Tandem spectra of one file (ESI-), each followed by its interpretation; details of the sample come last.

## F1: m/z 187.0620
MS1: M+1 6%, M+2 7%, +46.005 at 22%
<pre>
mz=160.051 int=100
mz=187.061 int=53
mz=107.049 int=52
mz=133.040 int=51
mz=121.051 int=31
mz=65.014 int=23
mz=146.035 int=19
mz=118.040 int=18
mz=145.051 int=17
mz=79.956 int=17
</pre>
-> Precursor loses HCN to 160.051, C2H2O to 145.051. Low-mass fragments fit 160.051 C8H6N3O-, 145.051 C6H9O4-. No formula scored well. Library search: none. It comes off at 5.9 min.

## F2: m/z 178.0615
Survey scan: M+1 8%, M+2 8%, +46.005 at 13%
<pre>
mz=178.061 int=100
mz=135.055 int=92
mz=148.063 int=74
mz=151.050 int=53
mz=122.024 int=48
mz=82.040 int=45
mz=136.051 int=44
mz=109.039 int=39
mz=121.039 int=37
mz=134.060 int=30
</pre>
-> Best ion formula, uncertain: C8H8N3O2-. This spectrum alone may not be enough to confirm it. (p = 0.65). It comes off at 5.9 min.
Peak assignments: m/z 178.061 C8H8N3O2- precursor; m/z 151.050 C7H7N2O2- loss of HCN; m/z 136.051 C6H6N3O- loss of C2H2O; m/z 135.055 C7H7N2O- loss of HNCO; m/z 122.024 C6H4NO2- loss of C2H4N2; m/z 109.039 C5H5N2O- loss of C3H3NO; m/z 82.040 C3H4N3- loss of C5H4O2

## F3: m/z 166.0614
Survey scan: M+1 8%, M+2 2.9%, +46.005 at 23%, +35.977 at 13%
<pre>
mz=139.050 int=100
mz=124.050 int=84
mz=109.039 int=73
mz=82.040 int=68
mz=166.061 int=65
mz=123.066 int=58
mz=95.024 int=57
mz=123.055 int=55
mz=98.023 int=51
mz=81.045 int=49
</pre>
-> Precursor loses HCN to 139.050, C2H2O to 124.050, HNCO to 123.055. No formula scored well. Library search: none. It comes off at 5.3 min.

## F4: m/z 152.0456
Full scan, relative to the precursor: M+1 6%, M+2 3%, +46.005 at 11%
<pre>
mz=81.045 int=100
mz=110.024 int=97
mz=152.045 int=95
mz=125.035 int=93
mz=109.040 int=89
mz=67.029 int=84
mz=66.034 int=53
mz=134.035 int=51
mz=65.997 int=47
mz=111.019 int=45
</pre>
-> Best ion formula, uncertain: C6H6N3O2-. (p = 0.77). It comes off at 5.6 min.
Peak assignments: m/z 152.045 C6H6N3O2- precursor; m/z 134.035 C6H4N3O- loss of H2O; m/z 125.035 C5H5N2O2- loss of HCN; m/z 111.019 C4H3N2O2- loss of C2H3N; m/z 110.024 C5H4NO2- loss of CH2N2; m/z 109.040 C5H5N2O- loss of HNCO; m/z 81.045 C4H5N2- loss of C2HNO2; m/z 67.029 C3H3N2- loss of C3H3NO2; m/z 66.034 C4H4N- loss of C2H2N2O2; m/z 65.997 C3NO- loss of C3H6N2O

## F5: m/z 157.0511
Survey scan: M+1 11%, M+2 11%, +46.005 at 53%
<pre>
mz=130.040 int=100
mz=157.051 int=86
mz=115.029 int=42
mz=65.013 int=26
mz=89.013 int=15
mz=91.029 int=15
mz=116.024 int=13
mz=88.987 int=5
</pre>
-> Likely formula C8H6N4 ([M-H]-, ion C8H5N4-). (p = 0.86). It comes off at 5.9 min.
Peak assignments: m/z 157.051 C8H5N4- precursor; m/z 130.040 C7H4N3- loss of HCN; m/z 91.029 C5H3N2- loss of C3H2N2

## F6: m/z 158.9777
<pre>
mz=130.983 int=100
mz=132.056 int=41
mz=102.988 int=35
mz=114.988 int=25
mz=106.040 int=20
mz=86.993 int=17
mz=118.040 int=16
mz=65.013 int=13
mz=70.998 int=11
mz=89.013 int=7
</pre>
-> Probably not a sample metabolite as such: magnesium adduct ion, MgC2N4O2Na-. (p = 0.54) The spectrum may be mixed. It comes off at 5.8 min.

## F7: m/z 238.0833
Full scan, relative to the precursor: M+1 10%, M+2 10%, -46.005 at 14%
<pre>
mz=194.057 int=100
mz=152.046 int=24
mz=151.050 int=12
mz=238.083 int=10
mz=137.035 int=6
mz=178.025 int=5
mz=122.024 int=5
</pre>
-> Best ion formula, uncertain: C10H12N3O4-. (p = 0.52). It comes off at 5.7 min.
Peak assignments: m/z 238.083 C10H12N3O4- precursor; m/z 194.057 C8H8N3O3- loss of C2H4O; m/z 178.025 C7H4N3O3- loss of C3H8O; m/z 152.046 C6H6N3O2- loss of C4H6O2; m/z 151.050 C7H7N2O2- loss of C3H5NO2; m/z 137.035 C6H5N2O2- loss of C4H7NO2; m/z 122.024 C6H4NO2- loss of C4H8N2O2

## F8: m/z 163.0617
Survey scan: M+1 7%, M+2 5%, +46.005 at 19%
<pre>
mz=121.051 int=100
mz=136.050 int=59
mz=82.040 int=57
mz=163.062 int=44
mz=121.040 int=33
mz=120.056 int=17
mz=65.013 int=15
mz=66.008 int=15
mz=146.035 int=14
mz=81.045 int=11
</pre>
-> Best ion formula, uncertain: C7H7N4O-. This spectrum alone may not be enough to confirm it. (p = 0.68). It comes off at 5.6 min.
Peak assignments: m/z 163.062 C7H7N4O- precursor; m/z 146.035 C7H4N3O- loss of NH3; m/z 136.050 C6H6N3O- loss of HCN; m/z 121.051 C5H5N4- loss of C2H2O; m/z 121.040 C6H5N2O- loss of CH2N2; m/z 120.056 C6H6N3- loss of HNCO; m/z 82.040 C3H4N3- loss of C4H3NO; m/z 81.045 C4H5N2- loss of C3H2N2O; m/z 65.013 C3HN2- loss of C4H6N2O

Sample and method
Organism or sample type: Homo sapiens
Mass spectrometer: Thermo Q Exactive HF hybrid Orbitrap
Sample: clinical group: no peanut allergy; method: reversed phase C18, negative mode, targeted PRM, derivatized SCFA; material: stool; time: infancy; treatment: control_infant; chromatography: Reversed phase; Acquity BEH C18 (150 x 2mm, 1.7um)
Title: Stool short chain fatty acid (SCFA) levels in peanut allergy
